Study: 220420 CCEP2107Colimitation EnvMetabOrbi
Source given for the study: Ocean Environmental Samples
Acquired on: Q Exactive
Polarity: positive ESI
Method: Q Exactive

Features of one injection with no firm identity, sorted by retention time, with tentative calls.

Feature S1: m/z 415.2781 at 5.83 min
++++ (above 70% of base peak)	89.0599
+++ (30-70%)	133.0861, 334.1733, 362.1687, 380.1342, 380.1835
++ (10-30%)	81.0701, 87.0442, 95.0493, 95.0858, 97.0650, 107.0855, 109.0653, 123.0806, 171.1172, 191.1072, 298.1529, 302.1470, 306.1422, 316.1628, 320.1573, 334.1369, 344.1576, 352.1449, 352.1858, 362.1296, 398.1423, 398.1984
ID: By mass alone: 171.1172 C13H15+, 123.0806 C8H11O+, 109.0653 C7H9O+, 107.0855 C8H11+, 97.0650 C6H9O+, 95.0858 C7H11+, 95.0493 C6H7O+, 89.0599 C4H9O2+, 87.0442 C4H7O2+, 81.0701 C6H9+. Possible markers: 89.0599 (polyethylene glycol unit).

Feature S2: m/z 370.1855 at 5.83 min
++++ (above 70% of base peak)	84.0446, 128.0529
++ (10-30%)	94.0652, 109.0649 [C7H9O+], 127.0754 [C7H11O2+], 184.0792
+ (below 10%)	81.0701 [C6H9+], 85.0108, 85.0649 [C5H9O+], 111.0264, 116.0165, 118.0321, 310.1473
ID: Tentative composition C18H28NO7+. A better scan would help confirm this.

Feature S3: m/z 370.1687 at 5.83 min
++++ (above 70% of base peak)	84.0446 [C4H6NO+], 128.0529 [C6H10NS+]
++ (10-30%)	94.0652 [C6H8N+], 109.0649 [C7H9O+], 127.0754 [C7H11O2+], 184.0792 [C9H14NOS+], 370.1686 [C18H28NO5S+ precursor]
+ (below 10%)	81.0701 [C6H9+], 85.0108, 85.0649 [C5H9O+], 111.0264 [C6H7S+], 116.0165 [C4H6NOS+], 118.0321 [C4H8NOS+], 167.0526, 310.1473 [C16H24NO3S+]
ID: Likely formula C18H27NO5S ([M+H]+, ion C18H28NO5S+).

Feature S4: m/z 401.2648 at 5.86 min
++++ (above 70% of base peak)	214.1441 [C11H20NO3+]
+++ (30-70%)	213.1601 [C11H21N2O2+]
++ (10-30%)	196.1335 [C11H18NO2+], 348.1521, 366.1626
+ (below 10%)	83.0493, 107.0857 [C8H11+], 109.0652, 119.0856, 135.0805 [C9H11O+], 161.0969 [C11H13O+], 195.1497 [C11H19N2O+], 231.1706 [C11H23N2O3+], 260.1362, 274.1518, 288.1312, 302.1472, 302.1835, 306.1429, 320.1574, 320.1943, 330.1786, 338.1675, 348.1898, 352.1453, 366.2008, 383.2554, 384.1735
ID: Tentatively 9-[2-(8-carboxyoctanoylamino)ethylamino]-9-oxononanoic acid, O=C(O)CCCCCCCC(=O)NCCNC(=O)CCCCCCCC(=O)O or a related isomer (C20H36N2O6, [M+H]+). Likely class: Fatty Acyls.
Candidates for C20H36N2O6 [M+H]+, with the chance of each: 0.26 9-[2-(8-carboxyoctanoylamino)ethylamino]-9-oxononanoic acid, O=C(O)CCCCCCCC(=O)NCCNC(=O)CCCCCCCC(=O)O; 0.74 something else

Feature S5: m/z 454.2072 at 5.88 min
++++ (above 70% of base peak)	419.1701 [C22H27O8+]
+++ (30-70%)	89.0599 [C4H9O2+], 355.1541 [C21H23O5+], 373.1649 [C21H25O6+], 391.1771, 401.1590 [C22H25O7+], 401.1987, 437.1816 [C22H29O9+]
++ (10-30%)	87.0442 [C4H7O2+], 103.0390 [C4H7O3+], 109.0650 [C7H9O+], 133.0863, 155.0704 [C8H11O3+], 285.1491 [C18H21O3+], 309.1492 [C20H21O3+], 313.1438 [C19H21O4+], 327.1592 [C20H23O4+], 331.1547 [C19H23O5+], 341.1386 [C20H21O5+], 345.1701 [C20H25O5+], 355.1917, 359.1492 [C20H23O6+], 373.2029, 377.1604 [C20H25O7+], 383.1438, 383.1922, 405.1552 [C21H25O8+], 419.2105
ID: Likely formula C22H28O9 ([M+NH4]+, ion C22H32NO9+). Likely class: Prenol lipids.

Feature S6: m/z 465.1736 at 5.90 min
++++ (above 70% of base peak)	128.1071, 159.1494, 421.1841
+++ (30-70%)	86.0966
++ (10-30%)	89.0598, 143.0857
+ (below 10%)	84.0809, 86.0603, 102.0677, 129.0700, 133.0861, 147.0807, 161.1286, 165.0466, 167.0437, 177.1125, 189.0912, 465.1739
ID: Losses from the precursor: CO2 to 421.1841. By mass alone: 161.1286 C7H17N2O2+, 159.1494 C8H19N2O+, 143.0857 C11H11+, 129.0700 C10H9+, 128.1071 C7H14NO+, 89.0598 C4H9O2+, 86.0966 C5H12N+, 86.0603 C4H8NO+. Possible markers: 89.0598 (polyethylene glycol unit), 86.0966 (leucine or isoleucine immonium). Ranked ion formulas (unconfirmed): C19H25N6O8+, score 0.26.

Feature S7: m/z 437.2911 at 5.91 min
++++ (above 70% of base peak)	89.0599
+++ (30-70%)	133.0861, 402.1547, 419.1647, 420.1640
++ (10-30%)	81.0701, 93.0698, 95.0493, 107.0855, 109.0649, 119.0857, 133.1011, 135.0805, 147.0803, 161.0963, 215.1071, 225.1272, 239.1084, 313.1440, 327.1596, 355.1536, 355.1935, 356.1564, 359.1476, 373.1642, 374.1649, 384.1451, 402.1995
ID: By mass alone: 147.0803 C10H11O+, 135.0805 C9H11O+, 119.0857 C9H11+, 109.0649 C7H9O+, 107.0855 C8H11+, 95.0493 C6H7O+, 93.0698 C7H9+, 89.0599 C4H9O2+, 81.0701 C6H9+. Possible markers: 89.0599 (polyethylene glycol unit).

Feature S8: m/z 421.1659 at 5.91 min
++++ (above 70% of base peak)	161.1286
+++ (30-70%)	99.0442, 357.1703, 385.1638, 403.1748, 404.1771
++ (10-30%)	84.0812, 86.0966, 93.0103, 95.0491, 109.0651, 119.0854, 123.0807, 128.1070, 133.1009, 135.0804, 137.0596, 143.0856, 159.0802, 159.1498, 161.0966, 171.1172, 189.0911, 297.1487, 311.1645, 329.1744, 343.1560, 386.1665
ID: By mass alone: 171.1172 C13H15+, 161.1286 C7H17N2O2+, 159.1498 C8H19N2O+, 159.0802 C11H11O+, 143.0856 C11H11+, 135.0804 C9H11O+, 128.1070 C7H14NO+, 123.0807 C8H11O+, 119.0854 C9H11+, 109.0651 C7H9O+, 99.0442 C5H7O2+, 95.0491 C6H7O+, 86.0966 C5H12N+, 84.0812 C5H10N+. Possible markers: 86.0966 (leucine or isoleucine immonium), 84.0812 (lysine or pipecolate immonium).

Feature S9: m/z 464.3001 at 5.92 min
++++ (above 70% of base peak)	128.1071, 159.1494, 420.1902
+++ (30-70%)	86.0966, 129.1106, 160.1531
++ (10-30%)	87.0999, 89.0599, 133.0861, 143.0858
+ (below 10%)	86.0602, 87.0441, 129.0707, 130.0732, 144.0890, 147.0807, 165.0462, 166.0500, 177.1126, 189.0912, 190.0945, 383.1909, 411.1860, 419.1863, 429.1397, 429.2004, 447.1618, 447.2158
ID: By mass alone: 159.1494 C8H19N2O+, 143.0858 C11H11+, 128.1071 C7H14NO+, 89.0599 C4H9O2+, 86.0966 C5H12N+, 86.0602 C4H8NO+. Possible markers: 89.0599 (polyethylene glycol unit), 86.0966 (leucine or isoleucine immonium).

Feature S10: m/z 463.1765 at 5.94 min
++++ (above 70% of base peak)	128.1071 [C7H14NO+], 159.1494 [C8H19N2O+], 419.1870 [C20H33Cl2N2O3+]
+++ (30-70%)	86.0966 [C5H12N+]
++ (10-30%)	143.0857 [C11H11+]
+ (below 10%)	86.0603 [C4H8NO+], 129.0700 [C10H9+], 147.0807, 165.0468 [C10H10Cl+], 171.0210, 189.0912 [C12H13O2+], 463.1750 [C21H33Cl2N2O5+ precursor]
ID: Tentative composition C21H33Cl2N2O5+.

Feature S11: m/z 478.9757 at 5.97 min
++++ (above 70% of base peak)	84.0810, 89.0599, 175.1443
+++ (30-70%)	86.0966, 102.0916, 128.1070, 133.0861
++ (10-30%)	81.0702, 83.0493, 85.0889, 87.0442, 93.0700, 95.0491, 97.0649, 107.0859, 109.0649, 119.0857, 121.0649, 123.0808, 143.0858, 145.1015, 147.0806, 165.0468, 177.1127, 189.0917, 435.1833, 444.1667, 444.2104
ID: By mass alone: 143.0858 C11H11+, 128.1070 C7H14NO+, 123.0808 C8H11O+, 121.0649 C8H9O+, 119.0857 C9H11+, 109.0649 C7H9O+, 107.0859 C8H11+, 102.0916 C5H12NO+, 97.0649 C6H9O+, 95.0491 C6H7O+, 93.0700 C7H9+, 89.0599 C4H9O2+, 87.0442 C4H7O2+, 86.0966 C5H12N+, 84.0810 C5H10N+, 83.0493 C5H7O+, 81.0702 C6H9+. Possible markers: 89.0599 (polyethylene glycol unit), 86.0966 (leucine or isoleucine immonium), 84.0810 (lysine or pipecolate immonium).

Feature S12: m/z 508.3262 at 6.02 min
++++ (above 70% of base peak)	89.0599
+++ (30-70%)	133.0861
++ (10-30%)	80.0547, 87.0443 [C4H7O2+], 102.0677, 124.0809, 177.1124
+ (below 10%)	131.0704 [C6H11O3+], 146.0939, 155.0991, 199.1257, 221.1385, 283.1750
ID: Tentative composition C28H46NO7+. A better scan would help confirm this.

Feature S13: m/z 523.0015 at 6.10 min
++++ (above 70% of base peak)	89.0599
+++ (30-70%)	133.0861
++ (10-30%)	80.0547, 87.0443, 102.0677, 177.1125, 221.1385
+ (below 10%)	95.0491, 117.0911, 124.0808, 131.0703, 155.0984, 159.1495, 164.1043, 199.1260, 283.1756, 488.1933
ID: By mass alone: 89.0599 C4H9O2+, 87.0443 C4H7O2+. Possible markers: 89.0599 (polyethylene glycol unit).

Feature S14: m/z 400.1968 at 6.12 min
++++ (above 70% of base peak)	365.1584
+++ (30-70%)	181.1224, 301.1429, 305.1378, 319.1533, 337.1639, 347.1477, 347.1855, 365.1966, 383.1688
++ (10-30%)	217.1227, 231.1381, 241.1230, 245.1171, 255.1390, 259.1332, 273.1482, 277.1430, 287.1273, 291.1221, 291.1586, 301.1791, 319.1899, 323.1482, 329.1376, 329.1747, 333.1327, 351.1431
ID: Likely formula C19H26O8 ([M+NH4]+, ion C19H30NO8+).

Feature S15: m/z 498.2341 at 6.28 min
++++ (above 70% of base peak)	445.1814, 463.1989
+++ (30-70%)	93.0701 [C7H9+], 95.0492 [C6H7O+], 99.0442 [C5H7O2+], 107.0857 [C8H11+], 109.0648 [C7H9O+], 119.0858 [C9H11+], 123.0807 [C8H11O+], 135.0806 [C9H11O+], 145.1013, 161.0967 [C11H13O+], 163.0757 [C10H11O2+], 165.0908 [C10H13O2+], 173.0960 [C12H13O+], 177.0914 [C11H13O2+], 357.1708 [C21H25O5+], 371.1891, 385.1641 [C22H25O6+], 399.1803 [C23H27O6+], 403.1786, 417.1934, 427.2122, 431.1729, 435.2123, 449.1859, 481.2156
++ (10-30%)	97.0653 [C6H9O+]
ID: Likely formula C24H32O10 ([M+NH4]+, ion C24H36NO10+).

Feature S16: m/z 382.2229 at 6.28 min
++++ (above 70% of base peak)	347.1489, 365.1595
+++ (30-70%)	301.1436 [C18H21O4+], 301.1797 [C19H25O3+], 319.1541 [C18H23O5+], 329.1383, 329.1753 [C20H25O4+], 347.1864 [C20H27O5+], 365.1977
++ (10-30%)	107.0856 [C8H11+], 115.0755 [C6H11O2+], 151.0754 [C9H11O2+], 157.1014 [C12H13+], 231.1381 [C15H19O2+], 241.1227, 255.1385 [C17H19O2+], 257.1538 [C17H21O2+], 259.1336, 273.1487 [C17H21O3+], 274.1801 [C17H24NO2+], 283.1332 [C18H19O3+], 283.1692 [C19H23O2+], 287.1282 [C17H19O4+], 287.1640 [C18H23O3+], 305.1387 [C17H21O5+], 319.1907 [C19H27O4+], 333.1333, 364.2630
ID: Likely formula C20H28O6 ([M+NH4]+, ion C20H32NO6+).

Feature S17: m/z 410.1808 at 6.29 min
++++ (above 70% of base peak)	375.1434 [C20H23O7+], 375.1819
+++ (30-70%)	231.1382 [C15H19O2+], 259.1332 [C16H19O3+], 291.1596 [C17H23O4+], 311.1648, 329.1385 [C19H21O5+], 329.1755, 347.1492 [C19H23O6+], 347.1866, 357.1330 [C20H21O6+], 357.1707, 378.2427, 393.1542 [C20H25O8+], 393.1924
++ (10-30%)	241.1223 [C16H17O2+], 255.1386 [C17H19O2+], 269.1539 [C18H21O2+], 283.1333 [C18H19O3+], 283.1697 [C19H23O2+], 287.1284 [C17H19O4+], 297.1491 [C19H21O3+], 301.1438 [C18H21O4+], 311.1281 [C19H19O4+], 315.1232 [C18H19O5+], 315.1600 [C19H23O4+], 339.1599, 410.1773 [C20H28NO8+ precursor]
ID: Likely formula C20H24O8 ([M+NH4]+, ion C20H28NO8+).

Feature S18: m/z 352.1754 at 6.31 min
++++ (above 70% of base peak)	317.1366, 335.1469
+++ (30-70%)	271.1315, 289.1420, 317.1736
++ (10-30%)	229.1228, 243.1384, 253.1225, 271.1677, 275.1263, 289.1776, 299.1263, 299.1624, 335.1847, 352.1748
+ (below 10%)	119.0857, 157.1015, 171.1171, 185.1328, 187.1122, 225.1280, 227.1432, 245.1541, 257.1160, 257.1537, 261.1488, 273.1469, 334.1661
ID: Tentative composition C18H26NO6+. Another ion of the same compound would help confirm this.

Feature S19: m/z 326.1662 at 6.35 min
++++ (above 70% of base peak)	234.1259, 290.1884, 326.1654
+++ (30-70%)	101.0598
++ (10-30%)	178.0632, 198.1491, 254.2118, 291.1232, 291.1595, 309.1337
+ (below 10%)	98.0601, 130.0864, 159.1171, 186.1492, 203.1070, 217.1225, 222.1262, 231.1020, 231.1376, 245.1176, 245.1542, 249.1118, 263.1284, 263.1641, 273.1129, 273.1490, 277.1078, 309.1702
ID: By mass alone: 101.0598 C5H9O2+, 98.0601 C5H8NO+.
